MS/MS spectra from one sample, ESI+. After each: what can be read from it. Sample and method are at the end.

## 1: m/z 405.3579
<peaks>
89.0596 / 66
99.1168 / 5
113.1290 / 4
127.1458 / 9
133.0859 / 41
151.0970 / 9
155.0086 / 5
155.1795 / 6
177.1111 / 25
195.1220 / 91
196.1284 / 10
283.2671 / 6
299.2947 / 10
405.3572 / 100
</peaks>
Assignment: [M+H]+ of C23H48O5; a weak lead is 2-[2-[2-(2-pentadecoxyethoxy)ethoxy]ethoxy]ethanol, CCCCCCCCCCCCCCCOCCOCCOCCOCCO or something close to it. Confidence 0.65. It comes off at 7.7 min.
Peak assignments: m/z 99.1168 C7H15+; m/z 151.0970 C6H15O4+; m/z 155.1795 C11H23+; m/z 195.1220 C8H19O5+; m/z 299.2947 C19H39O2+; m/z 405.3572 precursor
Chance of each structure for C23H48O5 [M+H]+: 2-[2-[2-(2-pentadecoxyethoxy)ethoxy]ethoxy]ethanol, CCCCCCCCCCCCCCCOCCOCCOCCOCCO, p=65%; something else, p=35%

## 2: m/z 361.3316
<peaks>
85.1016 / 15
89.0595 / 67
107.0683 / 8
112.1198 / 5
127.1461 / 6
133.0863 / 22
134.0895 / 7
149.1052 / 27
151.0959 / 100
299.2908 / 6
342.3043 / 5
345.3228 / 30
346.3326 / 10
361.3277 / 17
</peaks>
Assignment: Ion C21H45O4+, likely [M+H]+ of C21H44O4; structure open. This scan alone may not settle the call. Confidence 0.91. It comes off at 7.8 min.
Peak assignments: m/z 85.1016 C6H13+; m/z 151.0959 C6H15O4+; m/z 361.3277 precursor
Chance of each structure for C21H44O4 [M+H]+: 2-[2-(2-pentadecoxyethoxy)ethoxy]ethanol, CCCCCCCCCCCCCCCOCCOCCOCCO, p=44%; something else, p=56%

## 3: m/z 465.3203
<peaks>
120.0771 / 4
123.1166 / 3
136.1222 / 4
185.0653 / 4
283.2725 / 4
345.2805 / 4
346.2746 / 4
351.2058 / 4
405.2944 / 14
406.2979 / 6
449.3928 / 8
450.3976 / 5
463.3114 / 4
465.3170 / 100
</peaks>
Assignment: Best ion formula, uncertain: C25H46NaO6+. This scan alone may not settle the call. It comes off at 7.8 min.

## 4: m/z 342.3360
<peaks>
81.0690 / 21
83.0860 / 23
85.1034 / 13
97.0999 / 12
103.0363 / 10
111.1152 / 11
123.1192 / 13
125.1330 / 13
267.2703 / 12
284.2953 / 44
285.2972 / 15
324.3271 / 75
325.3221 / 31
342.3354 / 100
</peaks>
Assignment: The ion is C21H44NO2+. This scan alone may not settle the call. It comes off at 7.8 min.

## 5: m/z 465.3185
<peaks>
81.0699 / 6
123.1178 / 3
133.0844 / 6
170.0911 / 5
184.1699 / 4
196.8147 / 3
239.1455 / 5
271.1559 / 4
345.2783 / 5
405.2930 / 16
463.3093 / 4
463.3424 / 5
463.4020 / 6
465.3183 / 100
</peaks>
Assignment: Best ion formula, uncertain: C25H46NaO6+. This scan alone may not settle the call. It comes off at 7.8 min.

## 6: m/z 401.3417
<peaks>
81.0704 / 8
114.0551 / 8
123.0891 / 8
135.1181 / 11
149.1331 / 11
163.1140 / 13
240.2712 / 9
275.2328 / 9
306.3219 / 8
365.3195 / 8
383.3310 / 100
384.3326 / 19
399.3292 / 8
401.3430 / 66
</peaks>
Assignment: Neutral losses: H2O to 383.3310. Ranked ion formulas (unconfirmed): C27H45O2+ 0.77. Assuming C27H45O2+: main product ions: 383.3310 C27H43O+, 365.3195 C27H41+, 81.0704 C6H9+. It comes off at 7.8 min.

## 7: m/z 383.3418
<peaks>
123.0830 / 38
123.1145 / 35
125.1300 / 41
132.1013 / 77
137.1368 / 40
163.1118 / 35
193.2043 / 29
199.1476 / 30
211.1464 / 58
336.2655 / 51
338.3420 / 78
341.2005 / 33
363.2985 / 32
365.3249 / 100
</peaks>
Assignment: Small ions: 163.1118 C11H15O+, 132.1013 C6H14NO2+. It comes off at 7.8 min.

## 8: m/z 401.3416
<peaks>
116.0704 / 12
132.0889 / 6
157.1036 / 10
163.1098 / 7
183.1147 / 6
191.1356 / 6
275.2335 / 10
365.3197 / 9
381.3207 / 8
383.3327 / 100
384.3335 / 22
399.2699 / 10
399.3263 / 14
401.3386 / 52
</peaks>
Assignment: Ion C27H45O2+, likely [M+H]+ of C27H44O2; structure open. It comes off at 7.8 min.

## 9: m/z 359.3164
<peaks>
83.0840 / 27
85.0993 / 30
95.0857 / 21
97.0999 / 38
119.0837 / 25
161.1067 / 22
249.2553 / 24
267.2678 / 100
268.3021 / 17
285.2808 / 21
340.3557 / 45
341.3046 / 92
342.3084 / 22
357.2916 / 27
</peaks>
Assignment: The ion is C21H43O4+. It comes off at 7.8 min.

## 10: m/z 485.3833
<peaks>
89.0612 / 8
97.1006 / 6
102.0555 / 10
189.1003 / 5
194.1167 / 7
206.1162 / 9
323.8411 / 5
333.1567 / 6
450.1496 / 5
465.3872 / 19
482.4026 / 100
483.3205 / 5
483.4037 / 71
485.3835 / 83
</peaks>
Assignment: Best ion formula, uncertain: C28H53O6+. This scan alone may not settle the call. Much of the strong signal is not assigned to this ion. It comes off at 7.8 min.

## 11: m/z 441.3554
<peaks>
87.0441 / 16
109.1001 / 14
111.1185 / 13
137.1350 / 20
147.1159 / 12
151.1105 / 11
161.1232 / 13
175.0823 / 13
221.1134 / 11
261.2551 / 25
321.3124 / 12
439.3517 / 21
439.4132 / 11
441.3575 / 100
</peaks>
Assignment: Small ions: 87.0441 C4H7O2+. It comes off at 7.8 min.

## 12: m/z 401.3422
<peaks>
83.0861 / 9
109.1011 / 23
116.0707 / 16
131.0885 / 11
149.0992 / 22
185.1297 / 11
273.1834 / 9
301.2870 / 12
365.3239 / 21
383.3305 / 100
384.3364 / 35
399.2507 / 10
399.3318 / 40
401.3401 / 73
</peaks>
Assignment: Ion C27H45O2+, likely [M+H]+ of C27H44O2; structure open. It comes off at 7.9 min.

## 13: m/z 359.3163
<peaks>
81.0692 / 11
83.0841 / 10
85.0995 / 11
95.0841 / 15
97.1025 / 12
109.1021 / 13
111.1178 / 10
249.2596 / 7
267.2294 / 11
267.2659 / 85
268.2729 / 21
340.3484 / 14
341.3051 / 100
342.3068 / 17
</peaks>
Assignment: The ion is C21H43O4+. This scan alone may not settle the call. It comes off at 7.9 min.

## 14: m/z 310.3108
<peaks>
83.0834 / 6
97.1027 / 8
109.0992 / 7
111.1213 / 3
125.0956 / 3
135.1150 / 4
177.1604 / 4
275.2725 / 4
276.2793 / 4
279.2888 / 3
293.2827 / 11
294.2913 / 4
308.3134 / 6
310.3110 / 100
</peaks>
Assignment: Likely the lipid FA 20:1 amide (C20H39NO, [M+H]+). It comes off at 7.9 min.

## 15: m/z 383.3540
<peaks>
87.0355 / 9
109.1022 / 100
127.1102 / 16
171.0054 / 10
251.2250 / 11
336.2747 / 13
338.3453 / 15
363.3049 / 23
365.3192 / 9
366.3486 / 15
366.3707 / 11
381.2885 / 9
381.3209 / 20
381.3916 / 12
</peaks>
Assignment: Unassigned. It comes off at 7.9 min.

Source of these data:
Organism or sample type: Homo sapiens
Instrument: maXis
Study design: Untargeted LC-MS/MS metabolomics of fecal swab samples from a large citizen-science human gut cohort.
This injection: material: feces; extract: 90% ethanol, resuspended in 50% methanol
Dataset: AmericanGut3K dataset
Repository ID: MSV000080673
